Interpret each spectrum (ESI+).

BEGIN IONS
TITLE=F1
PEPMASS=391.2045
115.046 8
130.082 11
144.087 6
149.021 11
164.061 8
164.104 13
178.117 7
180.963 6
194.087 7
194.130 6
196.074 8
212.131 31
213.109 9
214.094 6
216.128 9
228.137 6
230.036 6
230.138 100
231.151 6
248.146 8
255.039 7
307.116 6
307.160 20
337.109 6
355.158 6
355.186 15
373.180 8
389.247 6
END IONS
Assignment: Likely formula C17H30N2O8 ([M+H]+, ion C17H31N2O8+). A better scan would help confirm this. Estimated probability 0.82. It comes off at 1.4 min.
Ranked candidates for C17H30N2O8 [M+H]+: CC(C)CC(NCC(=O)C(O)C(O)C(O)CO)C(=O)N1CCCC1C(=O)O (in silico) (0.10) | CCC(C)C(NCC(=O)C(O)C(O)C(O)CO)C(=O)N1CCCC1C(=O)O (in silico) (0.03) | something else (0.87)
Peak formulas, by exact mass: m/z 196.074 C13H10NO+ | m/z 213.109 C6H17N2O6+ | m/z 228.137 C15H18NO+ | m/z 230.138 C11H20NO4+ | m/z 231.151 C14H19N2O+ | m/z 307.116 C11H19N2O8+ | m/z 355.186 C17H27N2O6+

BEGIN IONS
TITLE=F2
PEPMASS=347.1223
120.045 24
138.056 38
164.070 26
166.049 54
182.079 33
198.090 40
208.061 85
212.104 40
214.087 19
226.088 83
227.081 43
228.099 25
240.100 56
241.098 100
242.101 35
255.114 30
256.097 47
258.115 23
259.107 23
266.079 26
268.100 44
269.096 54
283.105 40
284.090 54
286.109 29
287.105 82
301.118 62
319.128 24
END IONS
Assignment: Likely formula C17H18N2O6 ([M+H]+, ion C17H19N2O6+). Estimated probability 0.75. It comes off at 2.8 min.
Peak formulas, by exact mass: m/z 120.045 C7H6NO+ | m/z 138.056 C7H8NO2+ | m/z 164.070 C9H10NO2+ | m/z 166.049 C8H8NO3+ | m/z 198.090 C13H12NO+ | m/z 208.061 C10H10NO4+ | m/z 214.087 C13H12NO2+ | m/z 226.088 C14H12NO2+ | m/z 227.081 C13H11N2O2+ | m/z 241.098 C14H13N2O2+ | m/z 255.114 C15H15N2O2+ | m/z 256.097 C15H14NO3+ | m/z 259.107 C14H15N2O3+ | m/z 283.105 C16H15N2O3+ | m/z 284.090 C16H14NO4+ | m/z 286.109 C16H16NO4+ | m/z 301.118 C16H17N2O4+ | m/z 319.128 C16H19N2O5+

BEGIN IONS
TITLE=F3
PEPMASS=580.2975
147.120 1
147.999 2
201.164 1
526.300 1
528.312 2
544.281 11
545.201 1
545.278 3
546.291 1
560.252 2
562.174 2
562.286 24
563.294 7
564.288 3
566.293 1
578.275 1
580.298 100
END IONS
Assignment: Mass differences fit H2O to 562.286, 2 H2O to 544.281. It comes off at 5.4 min.

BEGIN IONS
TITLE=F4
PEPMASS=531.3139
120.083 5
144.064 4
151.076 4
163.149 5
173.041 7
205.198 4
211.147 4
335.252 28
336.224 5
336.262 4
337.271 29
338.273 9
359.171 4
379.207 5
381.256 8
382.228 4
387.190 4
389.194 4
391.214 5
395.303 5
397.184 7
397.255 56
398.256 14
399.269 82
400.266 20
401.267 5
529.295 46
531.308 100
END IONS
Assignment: Likely formula C26H43NO7S ([M+NH4]+, ion C26H47N2O7S+). A better scan would help confirm this. Estimated probability 0.70. It comes off at 4.1 min.
Peak formulas, by exact mass: m/z 120.083 C5H14NS+ | m/z 151.076 C9H11O2+ | m/z 163.149 C12H19+ | m/z 211.147 C16H19+ | m/z 391.214 C19H35O6S+ | m/z 399.269 C21H39N2O3S+ | m/z 531.308 C26H47N2O7S+ precursor

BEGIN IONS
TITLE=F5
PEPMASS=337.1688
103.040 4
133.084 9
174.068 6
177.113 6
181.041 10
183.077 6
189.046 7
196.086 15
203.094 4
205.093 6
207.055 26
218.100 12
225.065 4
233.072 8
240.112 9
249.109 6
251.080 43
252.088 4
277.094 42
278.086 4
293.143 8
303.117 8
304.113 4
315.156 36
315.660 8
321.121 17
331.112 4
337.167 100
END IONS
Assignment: Probably not a sample metabolite as such: calcium adduct ion, CaC17H29O4+. Estimated probability 0.61. It comes off at 3.4 min.

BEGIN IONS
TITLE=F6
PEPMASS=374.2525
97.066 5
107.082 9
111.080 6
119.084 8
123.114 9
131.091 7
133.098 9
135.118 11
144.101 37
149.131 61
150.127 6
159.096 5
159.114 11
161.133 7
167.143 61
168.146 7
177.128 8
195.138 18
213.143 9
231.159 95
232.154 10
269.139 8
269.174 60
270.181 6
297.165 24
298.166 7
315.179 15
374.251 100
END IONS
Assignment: Mass differences fit C3H9N to 315.179. Small ions: 135.118 C10H15+, 97.066 C6H9O+. It comes off at 4.2 min.

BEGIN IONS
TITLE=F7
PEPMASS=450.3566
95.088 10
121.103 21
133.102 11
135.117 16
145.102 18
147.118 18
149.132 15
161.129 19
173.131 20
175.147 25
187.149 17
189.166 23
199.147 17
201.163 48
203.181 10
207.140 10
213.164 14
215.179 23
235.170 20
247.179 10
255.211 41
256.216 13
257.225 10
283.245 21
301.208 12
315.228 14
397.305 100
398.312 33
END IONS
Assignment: Tentative composition C27H48NO4+. It comes off at 6.3 min.

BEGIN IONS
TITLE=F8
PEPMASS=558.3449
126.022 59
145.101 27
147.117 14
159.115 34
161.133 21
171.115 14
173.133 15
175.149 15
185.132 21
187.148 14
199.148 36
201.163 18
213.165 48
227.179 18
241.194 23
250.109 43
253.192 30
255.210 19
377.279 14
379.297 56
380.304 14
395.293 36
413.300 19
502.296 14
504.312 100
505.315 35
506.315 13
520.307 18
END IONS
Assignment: [M+H]+ of C29H51NO7S; a weak lead is CC(CCCC(C)C1CCC2C3C(O)CC4CC(O)CCC4(C)C3CC(O)C12C)C(=O)NCCS(=O)(=O)O or something close to it. Likely class: Steroids and steroid derivatives. Estimated probability 0.50. It comes off at 4.6 min.
Ranked candidates for C29H51NO7S [M+H]+: CC(CCCC(C)C1CCC2C3C(O)CC4CC(O)CCC4(C)C3CC(O)C12C)C(=O)NCCS(=O)(=O)O (0.40) | CC(CCCC(C)C1CCC2C3C(O)CC4CC(O)CC(O)C4(C)C3CCC12C)C(=O)NCCS(=O)(=O)O (0.06) | something else (0.54)
Peak formulas, by exact mass: m/z 126.022 C2H8NO3S+ | m/z 145.101 C11H13+ | m/z 147.117 C11H15+ | m/z 159.115 C12H15+ | m/z 161.133 C12H17+ | m/z 171.115 C13H15+ | m/z 173.133 C13H17+ | m/z 175.149 C13H19+ | m/z 185.132 C14H17+ | m/z 187.148 C14H19+ | m/z 199.148 C15H19+ | m/z 201.163 C15H21+ | m/z 213.165 C16H21+ | m/z 227.179 C17H23+ | m/z 241.194 C18H25+ | m/z 255.210 C19H27+ | m/z 379.297 C27H39O+ | m/z 380.304 C19H42NO6+ | m/z 395.293 C27H39O2+ | m/z 504.312 C29H46NO4S+

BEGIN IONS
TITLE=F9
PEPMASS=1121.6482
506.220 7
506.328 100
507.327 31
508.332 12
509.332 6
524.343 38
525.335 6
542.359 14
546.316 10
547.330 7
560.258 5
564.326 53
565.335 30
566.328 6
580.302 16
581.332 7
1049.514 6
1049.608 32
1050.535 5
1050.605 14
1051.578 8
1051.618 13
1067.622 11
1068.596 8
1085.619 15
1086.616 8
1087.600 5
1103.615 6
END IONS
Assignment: Tentative composition C58H102KN2O12S2+. Another ion of the same compound would help confirm this. Estimated probability 0.80. It comes off at 5.2 min.
Peak formulas, by exact mass: m/z 1050.605 C55H97KNO11S2+ | m/z 1067.622 C58H96KN2O9S2+ | m/z 1068.596 C58H95KNO10S2+ | m/z 1085.619 C58H98KN2O10S2+ | m/z 1086.616 C58H97KNO11S2+ | m/z 1087.600 C57H96KN2O11S2+

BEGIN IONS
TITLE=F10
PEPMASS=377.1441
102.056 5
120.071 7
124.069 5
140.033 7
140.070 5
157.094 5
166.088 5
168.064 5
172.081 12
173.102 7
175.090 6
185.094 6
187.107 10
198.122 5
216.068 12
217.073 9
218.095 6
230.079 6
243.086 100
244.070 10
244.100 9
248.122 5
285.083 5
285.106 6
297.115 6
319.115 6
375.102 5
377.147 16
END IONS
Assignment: Tentatively Riboflavin, Cc1cc2nc3c(=O)[nH]c(=O)nc-3n(CC(O)C(O)C(O)CO)c2cc1C (C17H20N4O6, [M+H]+). Estimated probability 0.66. It comes off at 2.8 min.
Ranked candidates for C17H20N4O6 [M+H]+: Riboflavin, Cc1cc2nc3c(=O)[nH]c(=O)nc-3n(CC(O)C(O)C(O)CO)c2cc1C (0.66) | Cc1cc2nc3[nH]c(=O)n(CC(O)C(O)C(O)CO)c(=O)c3nc2cc1C (0.08) | Cc1cc2nc(-c3nnco3)c(=O)n(CC(O)C(O)C(O)CO)c2cc1C (0.08) | Cc1cccc2c1nc1c(=O)n(C)c(=O)nc-1n2CC(O)C(O)C(O)CO (0.04) | something else (0.14)
Peak formulas, by exact mass: m/z 102.056 C4H8NO2+ | m/z 140.033 C6H6NO3+ | m/z 140.070 C7H10NO2+ | m/z 173.102 C6H13N4O2+ | m/z 187.107 C8H15N2O3+ | m/z 198.122 C9H16N3O2+ | m/z 218.095 C16H12N+ | m/z 244.070 C12H10N3O3+ | m/z 285.083 C10H13N4O6+ | m/z 285.106 C12H17N2O6+ | m/z 377.147 C17H21N4O6+ precursor

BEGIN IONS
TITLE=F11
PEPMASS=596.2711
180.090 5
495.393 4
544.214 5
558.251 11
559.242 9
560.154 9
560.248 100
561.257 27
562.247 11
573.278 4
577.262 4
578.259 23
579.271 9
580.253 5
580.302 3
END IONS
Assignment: Tentative composition C26H49KNNaO8P+. Another ion of the same compound would help confirm this. Estimated probability 0.86. It comes off at 5.3 min.
Peak formulas, by exact mass: m/z 558.251 C23H47KNNaO8P+ | m/z 578.259 C26H47KNNaO7P+

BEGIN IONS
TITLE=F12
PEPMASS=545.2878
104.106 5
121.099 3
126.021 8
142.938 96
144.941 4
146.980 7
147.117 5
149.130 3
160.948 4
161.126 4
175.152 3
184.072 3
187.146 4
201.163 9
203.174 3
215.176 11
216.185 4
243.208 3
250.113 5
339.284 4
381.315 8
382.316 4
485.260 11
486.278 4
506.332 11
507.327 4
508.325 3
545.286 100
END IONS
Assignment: Small ions: 147.117 C11H15+, 104.106 C5H14NO+. It comes off at 6.1 min.

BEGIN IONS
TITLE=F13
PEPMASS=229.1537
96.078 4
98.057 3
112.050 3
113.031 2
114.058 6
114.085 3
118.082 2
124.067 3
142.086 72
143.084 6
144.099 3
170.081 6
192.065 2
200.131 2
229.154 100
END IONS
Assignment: Tentatively Tmap, CC(C(=O)N1CCCC1C(=O)[O-])[N+](C)(C)C (C11H21N2O3, [M]+). A better scan would help confirm this. Estimated probability 0.63. It comes off at 0.4 min.
Ranked candidates for C11H20N2O3 [M]+: Tmap, CC(C(=O)N1CCCC1C(=O)[O-])[N+](C)(C)C (0.63) | something else (0.37)
Peak formulas, by exact mass: m/z 142.086 C7H12NO2+ | m/z 170.081 C8H12NO3+ | m/z 229.154 C11H21N2O3+ precursor

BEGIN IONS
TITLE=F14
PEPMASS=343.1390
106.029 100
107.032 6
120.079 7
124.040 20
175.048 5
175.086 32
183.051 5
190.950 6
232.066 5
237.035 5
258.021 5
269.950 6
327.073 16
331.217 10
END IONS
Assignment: Tentatively 2,5-bis(pyridine-3-carbonylamino)pentanoic acid, O=C(NCCCC(NC(=O)c1cccnc1)C(=O)O)c1cccnc1 (C17H18N4O4, [M+H]+). A better scan would help confirm this. Estimated probability 0.64. It comes off at 1.3 min.
Ranked candidates for C17H18N4O4 [M+H]+: 2,5-bis(pyridine-3-carbonylamino)pentanoic acid, O=C(NCCCC(NC(=O)c1cccnc1)C(=O)O)c1cccnc1 (0.64) | something else (0.36)
Peak formulas, by exact mass: m/z 106.029 C6H4NO+ | m/z 120.079 C8H10N+ | m/z 124.040 C6H6NO2+ | m/z 175.086 C10H11N2O+ | m/z 183.051 C6H7N4O3+

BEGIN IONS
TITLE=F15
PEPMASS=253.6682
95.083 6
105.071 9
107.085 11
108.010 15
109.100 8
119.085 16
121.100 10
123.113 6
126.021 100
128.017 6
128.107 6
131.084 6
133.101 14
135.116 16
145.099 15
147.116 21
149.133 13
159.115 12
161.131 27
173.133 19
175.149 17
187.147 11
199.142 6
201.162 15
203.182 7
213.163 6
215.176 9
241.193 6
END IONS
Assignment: No annotation. It comes off at 5.0 min.

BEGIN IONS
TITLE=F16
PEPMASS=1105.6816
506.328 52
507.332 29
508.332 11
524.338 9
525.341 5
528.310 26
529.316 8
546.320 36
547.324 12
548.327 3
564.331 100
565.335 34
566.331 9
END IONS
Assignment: Tentative composition C58H102N2NaO12S2+. Some main peaks are unassigned, so the spectrum may be mixed. It comes off at 5.0 min.

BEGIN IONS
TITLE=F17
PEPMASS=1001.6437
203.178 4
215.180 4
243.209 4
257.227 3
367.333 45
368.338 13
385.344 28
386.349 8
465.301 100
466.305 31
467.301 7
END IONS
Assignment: Tentative composition C54H97O12S2+. Likely class: Steroids and steroid derivatives. Estimated probability 0.77. It comes off at 6.0 min.
Ranked candidates for C27H48O6S [2M+H]+: CC(C)C(CCC(C)C1CCC2C3C(O)CC4CC(O)CCC4(C)C3CCC12C)OS(=O)(=O)O (0.10) | CC(CCCC(C)C1CCC2C3C(O)CC4CC(O)CCC4(C)C3CCC12C)COS(=O)(=O)O (in silico) (0.07) | something else (0.83)
Peak formulas, by exact mass: m/z 203.178 C15H23+ | m/z 367.333 C27H43+ | m/z 385.344 C27H45O+

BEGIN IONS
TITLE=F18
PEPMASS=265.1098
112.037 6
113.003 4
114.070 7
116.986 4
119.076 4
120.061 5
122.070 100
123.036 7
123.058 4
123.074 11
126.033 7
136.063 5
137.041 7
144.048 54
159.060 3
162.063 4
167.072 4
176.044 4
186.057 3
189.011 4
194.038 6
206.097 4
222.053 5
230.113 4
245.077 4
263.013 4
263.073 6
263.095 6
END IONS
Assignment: Tentative composition C12H17N4OS+. Likely class: Diazines. Estimated probability 0.84. It comes off at 0.5 min.
Peak formulas, by exact mass: m/z 122.070 C6H8N3+ | m/z 137.041 C8H9S+ | m/z 144.048 C6H10NOS+ | m/z 194.038 C8H8N3OS+

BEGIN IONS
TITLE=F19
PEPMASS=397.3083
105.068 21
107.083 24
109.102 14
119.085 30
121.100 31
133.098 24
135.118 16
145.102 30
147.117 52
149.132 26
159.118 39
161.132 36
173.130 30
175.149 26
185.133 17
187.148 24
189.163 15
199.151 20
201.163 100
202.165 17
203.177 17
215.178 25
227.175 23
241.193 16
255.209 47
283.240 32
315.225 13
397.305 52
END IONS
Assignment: Candidate ion formulas, none certain: C25H42NaO2+ 0.10. Small ions: 159.118 C12H15+, 145.102 C11H13+, 135.118 C10H15+, 109.102 C8H13+. It comes off at 6.3 min.

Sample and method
Source given for the study: animalia
MS platform: maXis
Preparation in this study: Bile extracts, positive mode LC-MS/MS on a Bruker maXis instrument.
Material: bile
Method: positive mode LC-MS/MS, maXis
Project: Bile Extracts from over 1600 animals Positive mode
Tags: Bile Acids, Animals, Bile Salts
